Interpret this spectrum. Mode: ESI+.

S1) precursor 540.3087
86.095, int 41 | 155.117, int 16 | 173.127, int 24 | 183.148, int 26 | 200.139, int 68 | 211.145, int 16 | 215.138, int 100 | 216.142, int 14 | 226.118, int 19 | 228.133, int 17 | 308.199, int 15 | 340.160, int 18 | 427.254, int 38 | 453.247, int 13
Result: Small ions: 86.095 C5H12N+. Possible markers: 86.095 (leucine or isoleucine immonium). Retention 158 s.

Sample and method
Study organism: Homo sapiens
Instrument: maXis
Preparation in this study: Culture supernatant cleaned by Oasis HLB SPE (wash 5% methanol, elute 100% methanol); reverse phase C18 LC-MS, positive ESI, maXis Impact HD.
Medium: brain heart infusion broth
Material: culture supernatant
Extract: SPE, 100% methanol elution
Method: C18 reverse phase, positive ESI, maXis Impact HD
Setting: anaerobic
Study: HMP cultures full set
Tags: bacteria, cultures, gut
